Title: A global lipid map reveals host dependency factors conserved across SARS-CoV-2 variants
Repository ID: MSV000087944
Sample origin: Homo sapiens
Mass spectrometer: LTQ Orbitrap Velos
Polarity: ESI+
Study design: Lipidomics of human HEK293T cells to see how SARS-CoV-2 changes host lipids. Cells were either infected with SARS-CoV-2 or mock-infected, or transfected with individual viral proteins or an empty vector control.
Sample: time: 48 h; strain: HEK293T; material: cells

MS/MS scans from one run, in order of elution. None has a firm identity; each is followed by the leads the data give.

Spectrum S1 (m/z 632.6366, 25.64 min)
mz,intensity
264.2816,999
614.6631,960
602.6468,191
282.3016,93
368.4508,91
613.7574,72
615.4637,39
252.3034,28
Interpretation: Ion formula C42H82NO2+; adduct and structure open. This scan alone may not settle the call. Much of the strong signal is not assigned to this ion.

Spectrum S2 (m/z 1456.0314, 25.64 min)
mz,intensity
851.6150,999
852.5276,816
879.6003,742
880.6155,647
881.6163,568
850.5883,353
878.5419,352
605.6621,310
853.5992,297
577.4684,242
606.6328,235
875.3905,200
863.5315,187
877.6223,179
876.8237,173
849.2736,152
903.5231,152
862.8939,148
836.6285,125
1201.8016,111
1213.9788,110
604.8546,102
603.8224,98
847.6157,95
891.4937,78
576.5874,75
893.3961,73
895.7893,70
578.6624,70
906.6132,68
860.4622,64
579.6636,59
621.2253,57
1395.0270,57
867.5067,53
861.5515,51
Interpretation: Tentative composition C81H149O17P2+. Another ion of the same compound would help confirm this. Much of the strong signal is not assigned to this ion.

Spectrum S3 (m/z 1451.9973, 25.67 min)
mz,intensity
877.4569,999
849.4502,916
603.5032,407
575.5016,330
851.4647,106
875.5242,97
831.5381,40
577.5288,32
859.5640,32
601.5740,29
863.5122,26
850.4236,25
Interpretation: Tentative composition C79H146NaO17P2+. This scan alone may not settle the call. Much of the strong signal is not assigned to this ion.

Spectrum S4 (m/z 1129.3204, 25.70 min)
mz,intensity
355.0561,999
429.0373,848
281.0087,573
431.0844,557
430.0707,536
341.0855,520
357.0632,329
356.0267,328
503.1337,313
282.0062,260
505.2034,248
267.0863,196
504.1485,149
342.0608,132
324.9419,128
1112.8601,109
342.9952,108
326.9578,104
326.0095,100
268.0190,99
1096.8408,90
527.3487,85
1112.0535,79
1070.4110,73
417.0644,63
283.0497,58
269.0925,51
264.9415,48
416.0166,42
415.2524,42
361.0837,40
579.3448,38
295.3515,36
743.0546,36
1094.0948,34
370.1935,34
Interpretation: Likely siloxane background ion. This scan alone may not settle the call.

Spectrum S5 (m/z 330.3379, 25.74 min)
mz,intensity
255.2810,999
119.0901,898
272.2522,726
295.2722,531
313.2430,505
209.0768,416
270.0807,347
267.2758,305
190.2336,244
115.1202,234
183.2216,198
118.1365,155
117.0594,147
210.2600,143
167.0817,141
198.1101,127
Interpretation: Tentative composition C20H44NO2+. Much of the strong signal is not assigned to this ion.

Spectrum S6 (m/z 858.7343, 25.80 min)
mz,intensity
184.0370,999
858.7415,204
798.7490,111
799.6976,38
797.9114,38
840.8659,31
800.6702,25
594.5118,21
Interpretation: Probably PC O-42:1, C50H100NO7P, as [M+H]+. This scan alone may not settle the call.
Fragment ions: 184.0370: C4H11NO5P+ | 858.7415: C50H101NO7P+ precursor

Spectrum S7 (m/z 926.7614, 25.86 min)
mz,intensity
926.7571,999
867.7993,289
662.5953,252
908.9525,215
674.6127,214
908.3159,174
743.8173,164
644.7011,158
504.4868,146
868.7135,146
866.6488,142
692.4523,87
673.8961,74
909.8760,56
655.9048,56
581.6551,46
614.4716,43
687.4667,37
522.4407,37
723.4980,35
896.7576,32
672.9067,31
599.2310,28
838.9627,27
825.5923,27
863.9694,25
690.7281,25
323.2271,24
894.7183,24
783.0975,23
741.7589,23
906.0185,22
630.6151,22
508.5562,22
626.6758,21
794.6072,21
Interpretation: Tentative composition C54H105NO8P+. Another ion of the same compound would help confirm this.

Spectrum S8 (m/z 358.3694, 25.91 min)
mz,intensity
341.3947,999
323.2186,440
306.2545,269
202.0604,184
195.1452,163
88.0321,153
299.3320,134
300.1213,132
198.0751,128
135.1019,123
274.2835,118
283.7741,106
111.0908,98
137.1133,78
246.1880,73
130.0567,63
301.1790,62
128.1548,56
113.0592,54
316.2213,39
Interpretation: Tentative composition C22H48NO2+.

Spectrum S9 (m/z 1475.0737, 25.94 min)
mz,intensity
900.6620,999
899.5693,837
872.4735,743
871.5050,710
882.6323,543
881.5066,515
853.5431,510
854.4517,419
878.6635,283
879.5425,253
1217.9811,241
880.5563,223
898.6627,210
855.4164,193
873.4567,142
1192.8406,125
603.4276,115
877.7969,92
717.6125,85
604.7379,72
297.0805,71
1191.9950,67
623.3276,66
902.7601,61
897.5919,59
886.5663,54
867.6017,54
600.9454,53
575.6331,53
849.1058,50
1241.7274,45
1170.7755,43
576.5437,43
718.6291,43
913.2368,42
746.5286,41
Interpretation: Tentative composition C81H154NO17P2+. This scan alone may not settle the call. Much of the strong signal is not assigned to this ion.

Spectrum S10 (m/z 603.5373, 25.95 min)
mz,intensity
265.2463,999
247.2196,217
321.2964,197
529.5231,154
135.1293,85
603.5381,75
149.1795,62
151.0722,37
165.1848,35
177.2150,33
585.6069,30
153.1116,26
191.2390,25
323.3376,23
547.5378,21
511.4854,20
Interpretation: Tentative composition C39H71O4+. This scan alone may not settle the call. Much of the strong signal is not assigned to this ion.

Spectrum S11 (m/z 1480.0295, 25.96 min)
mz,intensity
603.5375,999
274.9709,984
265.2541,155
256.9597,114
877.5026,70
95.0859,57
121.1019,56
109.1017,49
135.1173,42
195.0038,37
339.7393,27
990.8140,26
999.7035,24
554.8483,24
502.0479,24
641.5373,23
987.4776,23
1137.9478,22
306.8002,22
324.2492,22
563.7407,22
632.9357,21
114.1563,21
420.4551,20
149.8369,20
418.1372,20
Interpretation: Tentative composition C81H150NaO17P2+. Class: Glycerophospholipids.
Fragment ions: 95.0859: C7H11+ | 109.1017: C8H13+ | 121.1019: C9H13+ | 135.1173: C10H15+ | 256.9597: C3H8NaO8P2+ | 265.2541: C18H33O+ | 274.9709: C3H10NaO9P2+

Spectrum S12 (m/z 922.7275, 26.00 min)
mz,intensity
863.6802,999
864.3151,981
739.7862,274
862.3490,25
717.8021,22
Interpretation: Tentative composition C52H102NNaO8P+. Another ion of the same compound would help confirm this.

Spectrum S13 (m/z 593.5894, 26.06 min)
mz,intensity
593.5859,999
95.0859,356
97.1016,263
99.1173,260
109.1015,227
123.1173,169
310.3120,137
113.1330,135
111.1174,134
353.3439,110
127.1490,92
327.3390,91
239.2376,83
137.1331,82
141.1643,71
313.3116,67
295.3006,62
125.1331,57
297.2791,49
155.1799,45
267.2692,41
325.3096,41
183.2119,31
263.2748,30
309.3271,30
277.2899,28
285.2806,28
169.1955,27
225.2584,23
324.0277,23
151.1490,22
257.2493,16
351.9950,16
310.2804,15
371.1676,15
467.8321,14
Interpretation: Formula candidates: C39H77O3+ (score 0.77, explains 87%). The first would be C39H76O3 as [M+H]+. Assuming C39H77O3+: fragment formulas: 353.3439 C23H45O2+, 313.3116 C20H41O2+, 295.3006 C20H39O+, 285.2806 C18H37O2+, 277.2899 C20H37+, 267.2692 C18H35O+, 263.2748 C19H35+, 257.2493 C16H33O2+, 239.2376 C16H31O+, 225.2584 C16H33+, 183.2119 C13H27+, 169.1955 C12H25+, 155.1799 C11H23+, 151.1490 C11H19+, 141.1643 C10H21+, 137.1331 C10H17+, 127.1490 C9H19+, 125.1331 C9H17+, 123.1173 C9H15+, 113.1330 C8H17+, 111.1174 C8H15+, 109.1015 C8H13+, 99.1173 C7H15+, 97.1016 C7H13+, 95.0859 C7H11+.

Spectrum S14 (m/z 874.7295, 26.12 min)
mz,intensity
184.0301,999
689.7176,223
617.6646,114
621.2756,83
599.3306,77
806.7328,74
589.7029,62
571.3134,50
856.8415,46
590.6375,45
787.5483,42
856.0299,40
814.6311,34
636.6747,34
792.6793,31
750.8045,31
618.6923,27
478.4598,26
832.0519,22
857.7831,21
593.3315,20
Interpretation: Tentative composition C50H101NO8P+.
Fragment ions: 184.0301: C8H9O3P+•

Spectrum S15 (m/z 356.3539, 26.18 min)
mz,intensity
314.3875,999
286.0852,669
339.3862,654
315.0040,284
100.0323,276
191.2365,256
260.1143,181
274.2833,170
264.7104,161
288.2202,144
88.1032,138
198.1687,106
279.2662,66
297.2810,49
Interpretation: Ion formula C22H46NO2+; adduct and structure open. Much of the strong signal is not assigned to this ion.

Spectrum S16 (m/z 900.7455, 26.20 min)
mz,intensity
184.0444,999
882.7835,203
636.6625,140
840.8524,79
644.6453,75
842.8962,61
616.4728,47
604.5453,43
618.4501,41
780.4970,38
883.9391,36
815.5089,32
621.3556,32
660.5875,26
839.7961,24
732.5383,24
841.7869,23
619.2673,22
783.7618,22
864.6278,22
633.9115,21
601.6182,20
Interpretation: Ion formula C52H103NO8P+; adduct and structure open. This scan alone may not settle the call.
Fragment ions: 604.5453: C35H75NO4P+ | 616.4728: C34H67NO6P+
